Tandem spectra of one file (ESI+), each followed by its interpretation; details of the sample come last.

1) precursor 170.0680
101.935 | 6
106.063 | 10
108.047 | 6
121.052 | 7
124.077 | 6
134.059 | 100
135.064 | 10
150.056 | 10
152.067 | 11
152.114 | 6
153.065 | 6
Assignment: Ion formula probably C5H8N5O2+. Another ion of the same compound would help confirm this. Much of the strong signal is not assigned to this ion. Retention time: 82 s.

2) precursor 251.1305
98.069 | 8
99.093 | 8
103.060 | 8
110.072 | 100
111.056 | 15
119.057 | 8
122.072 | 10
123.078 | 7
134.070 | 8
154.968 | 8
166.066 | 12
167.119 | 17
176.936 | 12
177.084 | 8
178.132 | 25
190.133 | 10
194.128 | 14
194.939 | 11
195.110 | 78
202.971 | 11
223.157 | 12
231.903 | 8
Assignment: By mass alone: 99.093 C5H11N2+. Retention time: 83 s.

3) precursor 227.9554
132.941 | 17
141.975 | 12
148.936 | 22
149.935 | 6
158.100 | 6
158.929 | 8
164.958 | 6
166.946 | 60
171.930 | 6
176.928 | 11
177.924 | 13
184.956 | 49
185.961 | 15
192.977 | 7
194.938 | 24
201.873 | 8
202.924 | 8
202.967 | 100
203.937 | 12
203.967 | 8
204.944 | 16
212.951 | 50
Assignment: Reads as inorganic or metal-containing ion. Retention time: 297 s.

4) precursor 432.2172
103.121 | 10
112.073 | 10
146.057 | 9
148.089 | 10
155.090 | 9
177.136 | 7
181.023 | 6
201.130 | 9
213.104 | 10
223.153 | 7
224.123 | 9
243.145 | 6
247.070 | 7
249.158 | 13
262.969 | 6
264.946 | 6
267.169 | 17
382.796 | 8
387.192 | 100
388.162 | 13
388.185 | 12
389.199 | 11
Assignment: Neutral losses: CH3NO to 387.192. By mass alone: 103.121 C5H15N2+. Retention time: 483 s.

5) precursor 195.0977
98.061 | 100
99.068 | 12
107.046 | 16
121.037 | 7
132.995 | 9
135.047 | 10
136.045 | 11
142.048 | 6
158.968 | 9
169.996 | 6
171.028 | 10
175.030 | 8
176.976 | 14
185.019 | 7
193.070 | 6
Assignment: Formula candidates: C6H15N2O5+, score 0.13. Retention time: 489 s.

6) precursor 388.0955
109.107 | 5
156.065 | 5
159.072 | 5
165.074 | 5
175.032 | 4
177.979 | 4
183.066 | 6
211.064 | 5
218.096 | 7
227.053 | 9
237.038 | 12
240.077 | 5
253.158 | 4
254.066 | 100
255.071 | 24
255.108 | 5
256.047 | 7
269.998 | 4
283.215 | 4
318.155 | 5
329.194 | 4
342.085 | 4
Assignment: Formula candidates: C18H18N3O5S+, score 0.24. Retention time: 491 s.

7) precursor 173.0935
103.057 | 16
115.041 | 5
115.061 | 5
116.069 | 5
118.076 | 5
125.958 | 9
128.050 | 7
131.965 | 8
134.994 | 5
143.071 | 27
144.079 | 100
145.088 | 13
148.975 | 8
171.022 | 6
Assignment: Formula candidates: C7H13N2O3+, score 0.16. Retention time: 492 s.

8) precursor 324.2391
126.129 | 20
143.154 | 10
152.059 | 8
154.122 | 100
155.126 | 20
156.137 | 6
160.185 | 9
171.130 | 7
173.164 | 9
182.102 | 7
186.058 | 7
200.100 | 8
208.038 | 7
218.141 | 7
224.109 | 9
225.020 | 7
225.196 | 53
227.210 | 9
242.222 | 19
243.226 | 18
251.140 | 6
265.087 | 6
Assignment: Formula candidates: C16H30N5O2+, score 0.12. By mass alone: 143.154 C8H19N2+, 126.129 C8H16N+. Retention time: 500 s.

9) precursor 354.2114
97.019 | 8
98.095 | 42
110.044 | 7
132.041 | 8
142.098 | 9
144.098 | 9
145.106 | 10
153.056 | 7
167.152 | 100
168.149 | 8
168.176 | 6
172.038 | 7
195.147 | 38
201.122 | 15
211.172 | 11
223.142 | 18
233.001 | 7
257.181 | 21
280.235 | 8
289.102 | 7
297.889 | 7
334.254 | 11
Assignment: By mass alone: 168.176 C11H22N+, 98.095 C6H12N+. Retention time: 507 s.

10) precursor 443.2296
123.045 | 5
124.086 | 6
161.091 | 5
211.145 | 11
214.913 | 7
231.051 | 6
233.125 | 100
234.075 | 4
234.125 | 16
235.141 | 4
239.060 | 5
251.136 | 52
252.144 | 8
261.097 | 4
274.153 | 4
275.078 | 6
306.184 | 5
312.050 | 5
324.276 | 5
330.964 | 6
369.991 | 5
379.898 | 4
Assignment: Formula candidates: C23H31N4O5+, score 0.10. Retention time: 533 s.

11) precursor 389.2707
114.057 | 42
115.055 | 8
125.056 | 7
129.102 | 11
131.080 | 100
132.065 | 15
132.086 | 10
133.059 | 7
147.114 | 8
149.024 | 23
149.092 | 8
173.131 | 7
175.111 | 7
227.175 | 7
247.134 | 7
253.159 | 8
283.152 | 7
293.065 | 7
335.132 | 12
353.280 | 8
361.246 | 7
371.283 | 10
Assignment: By mass alone: 132.065 C5H10NO3+, 131.080 C5H11N2O2+, 114.057 C5H8NO2+. Retention time: 565 s.

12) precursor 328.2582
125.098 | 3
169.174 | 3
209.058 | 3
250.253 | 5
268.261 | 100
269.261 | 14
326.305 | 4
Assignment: Formula candidates: C17H34N3O3+, score 0.20. Retention time: 580 s.

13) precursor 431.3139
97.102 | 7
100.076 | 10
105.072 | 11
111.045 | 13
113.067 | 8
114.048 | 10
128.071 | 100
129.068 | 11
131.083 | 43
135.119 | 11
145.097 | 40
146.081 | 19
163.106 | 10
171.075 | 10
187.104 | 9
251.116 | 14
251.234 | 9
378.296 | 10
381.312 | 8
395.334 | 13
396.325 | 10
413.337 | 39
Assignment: Neutral losses: HCl to 395.334. By mass alone: 163.106 C6H15N2O3+, 97.102 C7H13+. Retention time: 583 s.

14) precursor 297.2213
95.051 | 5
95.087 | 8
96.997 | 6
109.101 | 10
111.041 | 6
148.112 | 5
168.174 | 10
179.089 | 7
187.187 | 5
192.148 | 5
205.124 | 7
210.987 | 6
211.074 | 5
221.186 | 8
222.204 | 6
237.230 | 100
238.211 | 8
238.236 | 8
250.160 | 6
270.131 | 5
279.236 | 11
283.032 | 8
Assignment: By mass alone: 95.087 C7H11+. Retention time: 654 s.

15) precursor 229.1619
94.966 | 8
95.050 | 7 C6H7O+
95.085 | 100 C7H11+
96.091 | 7
105.069 | 27 C8H9+
109.102 | 32 C8H13+
110.085 | 5
110.104 | 13
119.085 | 7 C9H11+
121.099 | 6
131.086 | 7
133.102 | 12 C10H13+ loss of C3H12OS
134.104 | 13
137.100 | 12
151.036 | 6
151.148 | 45 C11H19+ loss of C2H6OS
169.159 | 14 C11H21O+ loss of C2H4S
172.012 | 5
175.147 | 14 C13H19+ loss of H6OS
186.075 | 5
193.153 | 6
200.100 | 5
Assignment: Ion formula probably C13H25OS+. This spectrum alone may not be enough to confirm it. Retention time: 659 s.

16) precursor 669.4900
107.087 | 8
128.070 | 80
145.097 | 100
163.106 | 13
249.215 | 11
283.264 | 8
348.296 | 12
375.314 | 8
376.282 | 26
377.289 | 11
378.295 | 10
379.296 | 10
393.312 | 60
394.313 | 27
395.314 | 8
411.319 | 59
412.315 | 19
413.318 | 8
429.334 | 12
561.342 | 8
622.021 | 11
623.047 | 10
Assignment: By mass alone: 163.106 C6H15N2O3+, 107.087 C8H11+. Retention time: 670 s.

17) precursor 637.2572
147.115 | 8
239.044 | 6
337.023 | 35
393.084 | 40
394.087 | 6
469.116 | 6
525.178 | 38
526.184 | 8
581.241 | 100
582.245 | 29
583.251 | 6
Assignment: Formula candidates: C37H37N2O8+, score 0.08. Retention time: 708 s.

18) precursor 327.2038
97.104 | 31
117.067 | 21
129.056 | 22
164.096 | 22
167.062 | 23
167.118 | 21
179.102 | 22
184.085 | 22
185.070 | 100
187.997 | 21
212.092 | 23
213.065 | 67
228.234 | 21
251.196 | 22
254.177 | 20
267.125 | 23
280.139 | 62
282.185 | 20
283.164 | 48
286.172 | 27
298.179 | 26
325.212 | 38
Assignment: Neutral losses: CH3NO to 282.185. Retention time: 711 s.

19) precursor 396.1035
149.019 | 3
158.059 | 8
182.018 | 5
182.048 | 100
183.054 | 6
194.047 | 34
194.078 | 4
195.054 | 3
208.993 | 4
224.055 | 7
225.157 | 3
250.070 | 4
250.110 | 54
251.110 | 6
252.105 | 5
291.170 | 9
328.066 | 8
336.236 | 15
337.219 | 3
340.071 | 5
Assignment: Formula candidates: C17H22N3O4S2+, score 0.10. Retention time: 734 s.

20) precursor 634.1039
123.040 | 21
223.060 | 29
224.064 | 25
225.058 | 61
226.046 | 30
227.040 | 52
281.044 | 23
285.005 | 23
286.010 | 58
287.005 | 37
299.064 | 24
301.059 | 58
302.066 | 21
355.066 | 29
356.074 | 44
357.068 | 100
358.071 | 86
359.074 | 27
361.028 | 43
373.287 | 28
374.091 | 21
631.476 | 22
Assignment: Formula candidates: C27H24NO17+, score 0.26. Retention time: 748 s.

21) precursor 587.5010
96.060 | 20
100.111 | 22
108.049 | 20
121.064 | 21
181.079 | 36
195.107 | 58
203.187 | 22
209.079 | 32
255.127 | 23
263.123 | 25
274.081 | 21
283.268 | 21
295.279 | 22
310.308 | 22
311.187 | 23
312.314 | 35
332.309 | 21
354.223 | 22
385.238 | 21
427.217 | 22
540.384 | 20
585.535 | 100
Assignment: By mass alone: 100.111 C6H14N+. Retention time: 749 s.

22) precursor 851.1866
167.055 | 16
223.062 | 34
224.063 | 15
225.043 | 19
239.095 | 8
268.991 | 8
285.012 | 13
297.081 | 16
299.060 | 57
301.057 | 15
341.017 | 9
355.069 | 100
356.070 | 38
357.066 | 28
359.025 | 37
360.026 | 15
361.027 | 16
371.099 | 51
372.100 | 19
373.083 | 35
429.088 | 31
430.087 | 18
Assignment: Reads as siloxane background ion. Retention time: 806 s.

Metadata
Organism listed for the study: Colostethus panamansis
Mass spectrometer: maXis
Setting: dorsal skin
Extract: ethyl acetate
Medium: R2A broth
Study: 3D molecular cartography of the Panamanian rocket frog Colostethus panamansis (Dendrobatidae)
